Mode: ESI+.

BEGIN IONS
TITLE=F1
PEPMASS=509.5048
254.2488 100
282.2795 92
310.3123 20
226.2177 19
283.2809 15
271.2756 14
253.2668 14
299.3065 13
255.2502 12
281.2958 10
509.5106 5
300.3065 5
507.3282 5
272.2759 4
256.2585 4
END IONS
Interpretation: Tentatively N-[2-(tetradecanoylamino)ethyl]hexadecanamide, CCCCCCCCCCCCCCCC(=O)NCCNC(=O)CCCCCCCCCCCCC or a related isomer (C32H64N2O2, [M+H]+). Likely class: Fatty Acyls. RT 11.2 min.
Ranked candidates for C32H64N2O2 [M+H]+: N-[2-(tetradecanoylamino)ethyl]hexadecanamide, CCCCCCCCCCCCCCCC(=O)NCCNC(=O)CCCCCCCCCCCCC (0.50) | something else (0.50)

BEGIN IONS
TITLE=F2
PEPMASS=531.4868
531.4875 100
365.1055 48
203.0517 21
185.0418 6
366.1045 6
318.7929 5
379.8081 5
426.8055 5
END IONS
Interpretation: The ion is C32H64N2NaO2+. This ion alone may not settle the call. RT 11.2 min.

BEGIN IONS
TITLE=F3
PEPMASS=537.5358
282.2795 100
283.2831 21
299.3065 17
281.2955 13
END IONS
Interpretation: Tentatively N-[2-(hexadecanoylamino)ethyl]hexadecanamide, CCCCCCCCCCCCCCCC(=O)NCCNC(=O)CCCCCCCCCCCCCCC or a related isomer (C34H68N2O2, [M+H]+). Likely class: Fatty Acyls. RT 12.0 min.
Ranked candidates for C34H68N2O2 [M+H]+: N-[2-(hexadecanoylamino)ethyl]hexadecanamide, CCCCCCCCCCCCCCCC(=O)NCCNC(=O)CCCCCCCCCCCCCCC (0.68) | something else (0.32)

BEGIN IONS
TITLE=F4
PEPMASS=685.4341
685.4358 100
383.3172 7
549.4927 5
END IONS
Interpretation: Likely siloxane background ion. This scan alone may not settle the call. RT 12.3 min.

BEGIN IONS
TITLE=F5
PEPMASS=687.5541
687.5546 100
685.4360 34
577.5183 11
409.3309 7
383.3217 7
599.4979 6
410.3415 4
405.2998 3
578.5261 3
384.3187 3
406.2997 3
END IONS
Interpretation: The ion is C41H76NaO6+. This scan alone may not settle the call. RT 12.5 min.

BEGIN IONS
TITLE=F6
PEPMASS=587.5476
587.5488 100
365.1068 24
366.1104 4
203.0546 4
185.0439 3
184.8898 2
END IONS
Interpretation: The ion is C36H72N2NaO2+. This ion alone may not settle the call. RT 13.1 min.

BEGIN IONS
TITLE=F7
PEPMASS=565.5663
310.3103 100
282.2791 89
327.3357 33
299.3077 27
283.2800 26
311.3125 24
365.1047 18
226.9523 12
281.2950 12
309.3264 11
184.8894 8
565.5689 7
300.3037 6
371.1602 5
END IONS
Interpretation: The ion is C36H73N2O2+. This scan alone may not settle the call. RT 13.1 min.

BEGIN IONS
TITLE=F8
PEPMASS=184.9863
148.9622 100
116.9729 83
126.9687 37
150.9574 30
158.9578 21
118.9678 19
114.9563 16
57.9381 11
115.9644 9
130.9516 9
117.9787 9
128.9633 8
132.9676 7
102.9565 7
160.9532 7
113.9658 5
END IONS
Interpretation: Likely inorganic or metal-containing ion. RT 13.2 min.

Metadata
Source given for the study: food metagenome
Acquired on: maXis
Preparation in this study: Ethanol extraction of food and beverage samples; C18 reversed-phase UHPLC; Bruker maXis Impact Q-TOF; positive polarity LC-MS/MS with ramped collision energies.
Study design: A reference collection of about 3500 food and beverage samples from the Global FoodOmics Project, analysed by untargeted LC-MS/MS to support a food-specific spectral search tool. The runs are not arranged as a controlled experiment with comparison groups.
Extract: ethanol
Method: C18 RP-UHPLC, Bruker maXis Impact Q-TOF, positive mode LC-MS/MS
Material: food and beverage
Title: Global Foodomics dataset 3500
